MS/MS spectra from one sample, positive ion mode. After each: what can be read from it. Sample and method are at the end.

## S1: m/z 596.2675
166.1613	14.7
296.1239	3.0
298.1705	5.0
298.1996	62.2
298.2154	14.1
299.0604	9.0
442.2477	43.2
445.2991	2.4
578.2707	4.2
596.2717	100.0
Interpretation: Best ion formula, uncertain: C27H43NNaO12+. Another ion of the same compound would help confirm this. Confidence 0.60. Eluted at 904 s.
Annotated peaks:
- m/z 596.2717 C27H43NNaO12+ precursor
- m/z 166.1613 C11H20N+

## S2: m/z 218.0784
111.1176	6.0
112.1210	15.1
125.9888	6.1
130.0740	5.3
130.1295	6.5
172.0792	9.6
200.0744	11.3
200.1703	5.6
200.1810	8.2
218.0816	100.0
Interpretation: Composition C10H13NNaO3+; not identified further. Another ion of the same compound would help confirm this. Eluted at 848 s.

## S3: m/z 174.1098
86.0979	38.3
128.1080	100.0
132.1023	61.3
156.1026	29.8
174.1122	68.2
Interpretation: Tentatively N-acetyl-l-leucine, CC(=O)NC(CC(C)C)C(=O)O or a related isomer (C8H15NO3, [M+H]+). Confidence 0.52. Eluted at 705 s.
Annotated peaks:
- m/z 174.1122 C8H16NO3+ precursor
- m/z 156.1026 C8H14NO2+
- m/z 132.1023 C6H14NO2+
- m/z 128.1080 C7H14NO+
- m/z 86.0979 C5H12N+
Ranked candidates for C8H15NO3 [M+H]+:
- N-acetyl-l-leucine, CC(=O)NC(CC(C)C)C(=O)O: 0.52
- N-Acetyl-allo-isoleucine, CCC(C)C(NC(C)=O)C(=O)O: 0.09
- N-acetyl-d-norleucine, CCCCC(NC(C)=O)C(=O)O: 0.04
- not listed: 0.35

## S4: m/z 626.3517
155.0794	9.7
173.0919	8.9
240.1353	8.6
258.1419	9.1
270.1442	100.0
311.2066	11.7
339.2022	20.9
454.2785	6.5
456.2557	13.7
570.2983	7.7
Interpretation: C28H48N7O9+; most likely C28H47N7O9 as [M+H]+. No structure assigned. Confidence 0.70. Eluted at 719 s.
Annotated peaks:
- m/z 258.1419 C6H20N5O6+
- m/z 240.1353 C11H18N3O3+
- m/z 173.0919 C7H13N2O3+

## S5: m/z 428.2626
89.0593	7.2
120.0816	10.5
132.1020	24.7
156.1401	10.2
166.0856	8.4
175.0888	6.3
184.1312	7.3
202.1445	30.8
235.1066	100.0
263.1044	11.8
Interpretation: Best ion formula, uncertain: C22H38NO7+. This spectrum alone may not be enough to confirm it. Confidence 0.60. Eluted at 858 s.
Annotated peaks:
- m/z 202.1445 C10H20NO3+
- m/z 166.0856 C9H12NO2+
- m/z 156.1401 C9H18NO+
- m/z 89.0593 C4H9O2+

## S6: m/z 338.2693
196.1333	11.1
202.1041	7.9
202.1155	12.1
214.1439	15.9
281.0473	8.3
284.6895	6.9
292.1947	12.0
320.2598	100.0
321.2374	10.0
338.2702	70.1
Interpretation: Best ion formula, uncertain: C20H36NO3+. Confidence 0.86. Eluted at 911 s.
Annotated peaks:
- m/z 338.2702 C20H36NO3+ precursor
- m/z 320.2598 C20H34NO2+
- m/z 214.1439 C11H20NO3+
- m/z 196.1333 C11H18NO2+

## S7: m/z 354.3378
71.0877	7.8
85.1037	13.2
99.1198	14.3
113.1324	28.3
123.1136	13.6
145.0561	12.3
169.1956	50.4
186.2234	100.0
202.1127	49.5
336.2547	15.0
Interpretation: Best ion formula, uncertain: C22H44NO2+. A better scan would help confirm this. Confidence 0.82. Eluted at 913 s.
Annotated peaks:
- m/z 186.2234 C12H28N+
- m/z 169.1956 C12H25+
- m/z 113.1324 C8H17+
- m/z 71.0877 C5H11+
Ranked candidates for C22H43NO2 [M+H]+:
- N-dodecyl-10-oxodecanamide, CCCCCCCCCCCCNC(=O)CCCCCCCCC=O: 0.22
- not listed: 0.78

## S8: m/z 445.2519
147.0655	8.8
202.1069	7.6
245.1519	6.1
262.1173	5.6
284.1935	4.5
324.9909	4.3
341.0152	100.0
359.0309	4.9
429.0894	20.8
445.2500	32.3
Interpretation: Reads as siloxane background ion. Confidence 0.95. Eluted at 720 s.

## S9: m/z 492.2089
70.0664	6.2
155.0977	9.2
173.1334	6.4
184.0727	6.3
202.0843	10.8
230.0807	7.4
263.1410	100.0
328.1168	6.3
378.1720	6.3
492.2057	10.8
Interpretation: Best ion formula, uncertain: C22H30N5O8+. Confidence 0.55. Eluted at 706 s.
Annotated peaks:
- m/z 492.2057 C22H30N5O8+ precursor
- m/z 263.1410 C14H19N2O3+
- m/z 202.0843 C7H12N3O4+
- m/z 184.0727 C7H10N3O3+
- m/z 173.1334 C13H17+
- m/z 70.0664 C4H8N+

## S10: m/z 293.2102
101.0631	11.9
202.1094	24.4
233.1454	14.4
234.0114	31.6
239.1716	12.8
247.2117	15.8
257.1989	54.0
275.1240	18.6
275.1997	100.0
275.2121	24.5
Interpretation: Best ion formula, uncertain: C18H29O3+. A better scan would help confirm this. Eluted at 909 s.

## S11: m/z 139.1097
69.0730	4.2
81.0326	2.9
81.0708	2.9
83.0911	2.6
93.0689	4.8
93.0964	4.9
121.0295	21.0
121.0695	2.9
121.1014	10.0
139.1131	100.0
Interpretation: C9H15O+; most likely C9H14O as [M+H]+. No structure assigned. Eluted at 831 s.

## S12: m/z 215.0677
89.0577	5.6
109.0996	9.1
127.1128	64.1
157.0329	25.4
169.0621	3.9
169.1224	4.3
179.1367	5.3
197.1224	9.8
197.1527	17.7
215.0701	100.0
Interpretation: Composition C11H12NaO3+; not identified further. Another ion of the same compound would help confirm this. Eluted at 929 s.

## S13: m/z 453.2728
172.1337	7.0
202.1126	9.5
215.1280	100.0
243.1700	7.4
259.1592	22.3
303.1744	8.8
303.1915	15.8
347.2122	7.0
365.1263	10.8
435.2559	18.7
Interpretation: Best ion formula, uncertain: C21H41O10+. A better scan would help confirm this. Confidence 0.71. Eluted at 930 s.
Annotated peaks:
- m/z 435.2559 C21H39O9+
- m/z 347.2122 C17H31O7+
- m/z 215.1280 C11H19O4+

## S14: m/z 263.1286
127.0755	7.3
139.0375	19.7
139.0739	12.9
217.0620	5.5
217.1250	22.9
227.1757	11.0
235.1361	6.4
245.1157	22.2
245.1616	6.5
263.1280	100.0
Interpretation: Best ion formula, uncertain: C15H19O4+. Eluted at 858 s.

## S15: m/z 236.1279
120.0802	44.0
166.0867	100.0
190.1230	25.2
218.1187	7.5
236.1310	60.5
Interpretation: Best ion formula, uncertain: C13H18NO3+. Confidence 0.81. Eluted at 900 s.
Annotated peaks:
- m/z 236.1310 C13H18NO3+ precursor
- m/z 218.1187 C13H16NO2+
- m/z 190.1230 C12H16NO+
- m/z 166.0867 C9H12NO2+
- m/z 120.0802 C8H10N+
Ranked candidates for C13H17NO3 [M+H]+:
- 2-(2-methylpropanoylamino)-3-phenylpropanoic acid, CC(C)C(=O)NC(Cc1ccccc1)C(=O)O: 0.29
- Phe-C4:0, CCCC(=O)NC(Cc1ccccc1)C(=O)O: 0.16
- not listed: 0.55

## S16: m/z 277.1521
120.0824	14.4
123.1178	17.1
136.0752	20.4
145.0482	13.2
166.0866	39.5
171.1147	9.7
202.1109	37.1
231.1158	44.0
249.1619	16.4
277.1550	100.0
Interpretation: C15H21N2O3+; most likely C15H20N2O3 as [M+H]+. No structure assigned. A better scan would help confirm this. Confidence 0.72. Eluted at 755 s.
Annotated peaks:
- m/z 277.1550 C15H21N2O3+ precursor
- m/z 249.1619 C14H21N2O2+
- m/z 231.1158 C13H15N2O2+
- m/z 171.1147 C8H15N2O2+
- m/z 166.0866 C9H12NO2+
- m/z 136.0752 C8H10NO+
- m/z 123.1178 C9H15+
- m/z 120.0824 C8H10N+
Ranked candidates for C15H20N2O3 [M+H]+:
- Cyclo(Tyr-Leu), CC(C)CC1NC(=O)C(Cc2ccc(O)cc2)NC1=O: 0.14
- CCC(C)C1NC(=O)C(Cc2ccc(O)cc2)NC1=O: 0.10
- not listed: 0.76

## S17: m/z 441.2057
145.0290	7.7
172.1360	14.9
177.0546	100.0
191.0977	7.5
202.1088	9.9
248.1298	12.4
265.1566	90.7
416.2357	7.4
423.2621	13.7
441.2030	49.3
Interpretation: [M+H]+ of C24H28N2O6; probably Diferuloyl putrescine, COc1cc(C=CC(=O)NCCCCNC(=O)C=Cc2ccc(O)c(OC)c2)ccc1O or a near isomer. Confidence 0.75. Eluted at 920 s.
Annotated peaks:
- m/z 441.2030 C24H29N2O6+ precursor
- m/z 265.1566 C14H21N2O3+
- m/z 248.1298 C14H18NO3+
- m/z 202.1088 C9H16NO4+
- m/z 177.0546 C10H9O3+
- m/z 172.1360 C9H18NO2+
- m/z 145.0290 C9H5O2+
Ranked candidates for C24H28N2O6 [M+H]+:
- Diferuloyl putrescine, COc1cc(C=CC(=O)NCCCCNC(=O)C=Cc2ccc(O)c(OC)c2)ccc1O: 0.43
- COc1ccc(C=CC(=O)NCCCCNC(=O)C=Cc2ccc(OC)c(O)c2)cc1O: 0.13
- COc1cc(C=CC(=O)N(CCCCN)C(=O)C=Cc2ccc(O)c(OC)c2)ccc1O: 0.07
- not listed: 0.37

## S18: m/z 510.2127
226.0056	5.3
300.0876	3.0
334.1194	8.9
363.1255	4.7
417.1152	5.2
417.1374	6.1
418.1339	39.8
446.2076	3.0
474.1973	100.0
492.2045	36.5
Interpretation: Best ion formula, uncertain: C28H32NO8+. Confidence 0.57. Eluted at 745 s.
Annotated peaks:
- m/z 492.2045 C28H30NO7+
- m/z 474.1973 C28H28NO6+
- m/z 417.1374 C25H21O6+
- m/z 363.1255 C22H19O5+

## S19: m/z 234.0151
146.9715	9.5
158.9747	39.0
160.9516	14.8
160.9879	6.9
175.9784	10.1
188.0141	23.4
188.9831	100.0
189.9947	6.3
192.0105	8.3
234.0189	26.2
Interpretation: Reads as inorganic or metal-containing ion. Confidence 0.80. Eluted at 702 s.

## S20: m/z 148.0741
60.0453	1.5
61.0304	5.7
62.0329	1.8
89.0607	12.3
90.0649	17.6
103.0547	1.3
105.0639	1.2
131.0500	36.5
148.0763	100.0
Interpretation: Best ion formula, uncertain: C9H10NO+. Confidence 0.66. Eluted at 814 s.
Annotated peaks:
- m/z 148.0763 C9H10NO+ precursor
- m/z 131.0500 C9H7O+
- m/z 60.0453 C2H6NO+

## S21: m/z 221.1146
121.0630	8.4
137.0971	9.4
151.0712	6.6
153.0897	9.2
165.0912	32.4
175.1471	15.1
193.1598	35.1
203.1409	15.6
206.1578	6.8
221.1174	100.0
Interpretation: Composition C11H18NaO3+; not identified further. Another ion of the same compound would help confirm this. Eluted at 929 s.

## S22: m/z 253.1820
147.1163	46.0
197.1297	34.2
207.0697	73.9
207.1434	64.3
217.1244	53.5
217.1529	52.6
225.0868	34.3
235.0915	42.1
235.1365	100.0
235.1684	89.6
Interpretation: Best ion formula, uncertain: C15H25O3+. Eluted at 917 s.

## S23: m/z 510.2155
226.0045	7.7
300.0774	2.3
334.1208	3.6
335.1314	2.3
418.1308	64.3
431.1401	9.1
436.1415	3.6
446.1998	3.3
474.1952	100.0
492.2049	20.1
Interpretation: Best ion formula, uncertain: C28H32NO8+. Confidence 0.57. Eluted at 767 s.
Annotated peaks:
- m/z 492.2049 C28H30NO7+
- m/z 474.1952 C28H28NO6+

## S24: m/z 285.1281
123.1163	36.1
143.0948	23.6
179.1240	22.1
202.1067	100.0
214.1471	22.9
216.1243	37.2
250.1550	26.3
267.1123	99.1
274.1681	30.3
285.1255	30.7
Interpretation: Best ion formula, uncertain: C12H22NaO6+. Another ion of the same compound would help confirm this. Much of the strong signal is not assigned to this ion. Eluted at 776 s.

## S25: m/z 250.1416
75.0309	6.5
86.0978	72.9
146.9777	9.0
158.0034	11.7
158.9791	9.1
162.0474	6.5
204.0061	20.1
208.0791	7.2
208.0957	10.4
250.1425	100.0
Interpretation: Best ion formula, uncertain: C14H20NO3+. Confidence 0.57. Eluted at 833 s.
Annotated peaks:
- m/z 250.1425 C14H20NO3+ precursor
- m/z 208.0957 C11H14NO3+
- m/z 86.0978 C5H12N+

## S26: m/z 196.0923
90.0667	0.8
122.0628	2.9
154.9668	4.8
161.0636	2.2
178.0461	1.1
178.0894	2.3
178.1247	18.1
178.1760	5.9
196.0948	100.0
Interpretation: Composition C8H15NNaO3+; not identified further. Another ion of the same compound would help confirm this. Eluted at 707 s.

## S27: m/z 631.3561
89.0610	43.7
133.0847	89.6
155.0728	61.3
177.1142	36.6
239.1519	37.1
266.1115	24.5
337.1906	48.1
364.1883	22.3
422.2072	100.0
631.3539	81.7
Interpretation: Best ion formula, uncertain: C28H55O15+. A better scan would help confirm this. Confidence 0.72. Eluted at 797 s.
Annotated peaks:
- m/z 631.3539 C28H55O15+ precursor
- m/z 337.1906 C15H29O8+
- m/z 239.1519 C10H23O6+
- m/z 177.1142 C8H17O4+
- m/z 155.0728 C8H11O3+
- m/z 133.0847 C6H13O3+
- m/z 89.0610 C4H9O2+

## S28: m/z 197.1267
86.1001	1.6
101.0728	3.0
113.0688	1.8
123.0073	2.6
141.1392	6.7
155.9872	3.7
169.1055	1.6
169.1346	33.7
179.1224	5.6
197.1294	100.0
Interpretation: C10H17N2O2+; most likely C10H16N2O2 as [M+H]+. No structure assigned. A better scan would help confirm this. Confidence 0.71. Eluted at 752 s.
Annotated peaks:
- m/z 197.1294 C10H17N2O2+ precursor
- m/z 169.1346 C9H17N2O+
- m/z 141.1392 C8H17N2+
- m/z 101.0728 C4H9N2O+

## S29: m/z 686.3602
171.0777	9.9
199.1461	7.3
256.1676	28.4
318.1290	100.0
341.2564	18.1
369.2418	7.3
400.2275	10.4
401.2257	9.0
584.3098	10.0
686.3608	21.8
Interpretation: Best ion formula, uncertain: C35H52N5O7S+. Confidence 0.65. Eluted at 697 s.
Annotated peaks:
- m/z 686.3608 C35H52N5O7S+ precursor
- m/z 256.1676 C12H22N3O3+
- m/z 199.1461 C10H19N2O2+
- m/z 171.0777 C7H11N2O3+
Ranked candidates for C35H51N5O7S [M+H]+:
- Cc1ncsc1-c1ccc(CNC(=O)C2CC(O)CN2C(=O)C(NC(=O)COCCCC2CN(C(=O)OC(C)(C)C)C2)C(C)(C)C)cc1: 0.14
- Cc1ncsc1-c1ccc(CNC(=O)C2CC(O)CN2C(=O)C(NC(=O)CCOC2CCN(C(=O)OC(C)(C)C)CC2)C(C)(C)C)cc1: 0.11
- Cc1ncsc1-c1ccc(CNC(=O)C2CC(O)CN2C(=O)C(NC(=O)COCC2CCN(C(=O)OC(C)(C)C)CC2)C(C)(C)C)cc1: 0.04
- not listed: 0.71

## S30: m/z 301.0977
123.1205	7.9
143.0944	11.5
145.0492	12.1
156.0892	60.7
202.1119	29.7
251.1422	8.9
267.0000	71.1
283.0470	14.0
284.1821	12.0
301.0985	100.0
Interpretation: Composition C14H18N2NaO2S+; not identified further. Another ion of the same compound would help confirm this. Eluted at 839 s.

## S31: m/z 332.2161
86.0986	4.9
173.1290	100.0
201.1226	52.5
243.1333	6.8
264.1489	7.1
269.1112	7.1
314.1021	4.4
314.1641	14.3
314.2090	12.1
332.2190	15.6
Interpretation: Best ion formula, uncertain: C15H30N3O5+. Confidence 0.80. Eluted at 703 s.
Annotated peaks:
- m/z 332.2190 C15H30N3O5+ precursor
- m/z 314.2090 C15H28N3O4+
- m/z 243.1333 C11H19N2O4+
- m/z 201.1226 C9H17N2O3+
- m/z 173.1290 C8H17N2O2+
- m/z 86.0986 C5H12N+
Ranked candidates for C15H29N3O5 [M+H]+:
- Ser-Leu-Leu, CC(C)CC(NC(=O)C(CC(C)C)NC(=O)C(N)CO)C(=O)O: 0.14
- Ser-Ile-Leu, CCC(C)C(NC(=O)C(N)CO)C(=O)NC(CC(C)C)C(=O)O: 0.06
- Ser-Leu-Ile, CCC(C)C(NC(=O)C(CC(C)C)NC(=O)C(N)CO)C(=O)O: 0.05
- Ser-Ile-Ile, CCC(C)C(NC(=O)C(NC(=O)C(N)CO)C(C)CC)C(=O)O: 0.04
- not listed: 0.71

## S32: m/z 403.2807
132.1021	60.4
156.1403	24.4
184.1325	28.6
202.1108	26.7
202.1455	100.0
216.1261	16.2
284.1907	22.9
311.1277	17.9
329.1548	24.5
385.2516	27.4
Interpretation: Best ion formula, uncertain: C20H39N2O6+. Confidence 0.59. Eluted at 855 s.
Annotated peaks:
- m/z 216.1261 C10H18NO4+
- m/z 202.1455 C10H20NO3+
- m/z 184.1325 C10H18NO2+
- m/z 156.1403 C9H18NO+
- m/z 132.1021 C6H14NO2+

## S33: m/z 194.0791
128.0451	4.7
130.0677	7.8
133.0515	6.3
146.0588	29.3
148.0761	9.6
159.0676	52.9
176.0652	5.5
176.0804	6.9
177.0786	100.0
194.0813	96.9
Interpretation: C10H12NO3+; most likely C10H11NO3 as [M+H]+. No structure assigned. Confidence 0.71. Eluted at 854 s.
Annotated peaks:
- m/z 194.0813 C10H12NO3+ precursor
- m/z 148.0761 C9H10NO+

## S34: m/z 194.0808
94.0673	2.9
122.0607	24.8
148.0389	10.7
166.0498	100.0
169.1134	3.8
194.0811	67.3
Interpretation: C10H12NO3+; most likely C10H11NO3 as [M+H]+. No structure assigned. Likely class: Benzene and substituted derivatives. Confidence 0.90. Eluted at 908 s.
Annotated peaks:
- m/z 194.0811 C10H12NO3+ precursor
- m/z 166.0498 C8H8NO3+
- m/z 148.0389 C8H6NO2+
- m/z 122.0607 C7H8NO+

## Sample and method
Acquired on: TripleTOF 5600
Run type: medium control
Material: culture medium
Treatment: 1 M NaCl (optimal)
Method: TripleTOF 5600+ positive, Phenyl-Hexyl nanoLC
Study: Untargeted Metabolomics of cell-free extracts from Aspergillus sydowii grown under low- and high-salt conditions
Keywords: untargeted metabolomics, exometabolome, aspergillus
